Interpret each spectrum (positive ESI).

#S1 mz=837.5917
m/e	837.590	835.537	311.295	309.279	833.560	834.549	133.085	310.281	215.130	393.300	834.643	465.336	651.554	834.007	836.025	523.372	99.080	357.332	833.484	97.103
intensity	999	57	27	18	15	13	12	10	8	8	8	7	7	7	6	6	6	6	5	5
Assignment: Tentative composition C42H86NaO14+. Another ion of the same compound would help confirm this. Retention time: 7.6 min.

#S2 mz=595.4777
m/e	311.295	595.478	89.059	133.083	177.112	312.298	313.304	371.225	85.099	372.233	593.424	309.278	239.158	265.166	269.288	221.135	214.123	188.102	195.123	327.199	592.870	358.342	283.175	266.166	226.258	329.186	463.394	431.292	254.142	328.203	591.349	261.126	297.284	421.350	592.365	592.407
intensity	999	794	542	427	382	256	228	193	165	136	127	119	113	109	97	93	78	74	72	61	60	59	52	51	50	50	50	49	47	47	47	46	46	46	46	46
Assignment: C32H67O9+; most likely C32H66O9 as [M+H]+. No structure assigned. Retention time: 7.7 min.

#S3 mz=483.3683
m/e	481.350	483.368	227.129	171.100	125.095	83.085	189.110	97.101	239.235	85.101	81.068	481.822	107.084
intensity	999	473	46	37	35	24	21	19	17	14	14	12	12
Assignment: Tentative composition C28H51O6+. A better scan would help confirm this. Retention time: 7.6 min.

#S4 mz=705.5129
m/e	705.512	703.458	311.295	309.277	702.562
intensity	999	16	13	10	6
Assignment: Tentative composition C36H74NaO11+. Another ion of the same compound would help confirm this. Retention time: 7.7 min.

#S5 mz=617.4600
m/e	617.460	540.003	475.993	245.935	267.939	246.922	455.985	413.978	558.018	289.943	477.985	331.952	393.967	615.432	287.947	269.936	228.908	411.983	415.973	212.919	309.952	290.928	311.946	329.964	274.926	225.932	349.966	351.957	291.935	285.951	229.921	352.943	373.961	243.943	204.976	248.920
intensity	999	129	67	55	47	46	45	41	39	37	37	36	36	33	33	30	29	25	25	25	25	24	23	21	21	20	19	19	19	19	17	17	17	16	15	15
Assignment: Tentative composition C32H66NaO9+. Another ion of the same compound would help confirm this. Retention time: 7.7 min.

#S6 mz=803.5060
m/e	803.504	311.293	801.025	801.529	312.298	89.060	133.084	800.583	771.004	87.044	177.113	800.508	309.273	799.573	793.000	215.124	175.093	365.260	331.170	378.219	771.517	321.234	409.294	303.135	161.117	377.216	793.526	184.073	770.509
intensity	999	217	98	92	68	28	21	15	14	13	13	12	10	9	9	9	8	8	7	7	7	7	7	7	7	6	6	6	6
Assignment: Small ions: 89.060 C4H9O2+, 87.044 C4H7O2+. No formula scored well. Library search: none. Retention time: 7.6 min.

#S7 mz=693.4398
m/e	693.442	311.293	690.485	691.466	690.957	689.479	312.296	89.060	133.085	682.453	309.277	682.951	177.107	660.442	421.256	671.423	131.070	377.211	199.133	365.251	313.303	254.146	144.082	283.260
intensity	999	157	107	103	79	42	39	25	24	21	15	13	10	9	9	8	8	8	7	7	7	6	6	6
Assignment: Small ions: 131.070 C6H11O3+, 89.060 C4H9O2+. No formula scored well. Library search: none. Retention time: 7.6 min.

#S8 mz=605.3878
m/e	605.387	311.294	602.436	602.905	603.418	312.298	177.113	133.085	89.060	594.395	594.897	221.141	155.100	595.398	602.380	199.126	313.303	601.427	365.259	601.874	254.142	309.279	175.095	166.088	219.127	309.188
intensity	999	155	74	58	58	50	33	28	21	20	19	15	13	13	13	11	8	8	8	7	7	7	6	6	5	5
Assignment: Small ions: 133.085 C6H13O3+, 89.060 C4H9O2+. No formula scored well. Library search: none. Retention time: 7.7 min.

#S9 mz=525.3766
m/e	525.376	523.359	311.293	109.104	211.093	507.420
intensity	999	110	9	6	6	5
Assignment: Tentative composition C28H54NaO7+. A better scan would help confirm this. Retention time: 7.6 min.

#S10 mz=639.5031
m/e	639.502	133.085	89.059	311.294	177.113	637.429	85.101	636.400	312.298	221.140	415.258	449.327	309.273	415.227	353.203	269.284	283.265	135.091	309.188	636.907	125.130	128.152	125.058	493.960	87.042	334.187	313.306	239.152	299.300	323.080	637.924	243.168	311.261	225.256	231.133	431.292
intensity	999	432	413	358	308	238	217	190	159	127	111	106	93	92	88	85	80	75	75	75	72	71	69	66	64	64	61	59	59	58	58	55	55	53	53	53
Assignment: C34H71O10+; most likely C34H70O10 as [M+H]+. No structure assigned. Retention time: 7.7 min.

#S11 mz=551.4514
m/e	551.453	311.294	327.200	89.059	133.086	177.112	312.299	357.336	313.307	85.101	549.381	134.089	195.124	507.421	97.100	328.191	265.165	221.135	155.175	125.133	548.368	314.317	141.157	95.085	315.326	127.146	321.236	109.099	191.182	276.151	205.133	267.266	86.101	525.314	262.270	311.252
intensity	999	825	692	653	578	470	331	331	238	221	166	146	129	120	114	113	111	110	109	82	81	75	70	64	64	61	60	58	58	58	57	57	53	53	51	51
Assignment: C30H63O8+; most likely C30H62O8 as [M+H]+. No structure assigned. A better scan would help confirm this. Estimated probability 0.87. Retention time: 7.7 min.
Structure candidates for C30H62O8 [M+H]+, most likely first: CCCCCCCCCCCCCCCCOCCOCCOCCOCCOCCOCCOCCO 28%; something else 72%
Peaks: 85.101 C6H13+; 95.085 C7H11+; 97.100 C7H13+; 267.266 C18H35O+; 313.307 C20H41O2+; 327.200 C14H31O8+; 357.336 C22H45O3+; 551.453 C30H63O8+ (precursor)

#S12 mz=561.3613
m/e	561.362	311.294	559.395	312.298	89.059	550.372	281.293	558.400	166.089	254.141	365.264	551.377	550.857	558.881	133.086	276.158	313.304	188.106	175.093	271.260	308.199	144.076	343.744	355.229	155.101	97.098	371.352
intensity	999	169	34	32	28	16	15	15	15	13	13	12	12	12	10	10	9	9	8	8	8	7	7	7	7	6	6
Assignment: Small ions: 133.086 C6H13O3+, 89.059 C4H9O2+. No formula scored well. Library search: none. Retention time: 7.7 min.

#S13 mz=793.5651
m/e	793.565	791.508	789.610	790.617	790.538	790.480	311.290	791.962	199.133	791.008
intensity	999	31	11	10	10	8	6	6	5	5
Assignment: Tentative composition C40H82NaO13+. Another ion of the same compound would help confirm this. Retention time: 7.6 min.

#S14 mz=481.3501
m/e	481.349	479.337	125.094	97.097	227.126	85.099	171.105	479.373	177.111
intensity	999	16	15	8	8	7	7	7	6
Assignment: Tentative composition C26H50NaO6+. Another ion of the same compound would help confirm this. Retention time: 7.6 min.

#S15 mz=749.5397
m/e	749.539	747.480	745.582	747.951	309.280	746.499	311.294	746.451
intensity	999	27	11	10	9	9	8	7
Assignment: Tentative composition C38H78NaO12+. Another ion of the same compound would help confirm this. Retention time: 7.7 min.

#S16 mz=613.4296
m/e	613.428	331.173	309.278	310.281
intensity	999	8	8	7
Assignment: Tentative composition C32H62NaO9+. A better scan would help confirm this. Estimated probability 0.69. Retention time: 7.5 min.
Peaks: 309.278 C20H37O2+; 331.173 C16H27O7+; 613.428 C32H62NaO9+ (precursor)
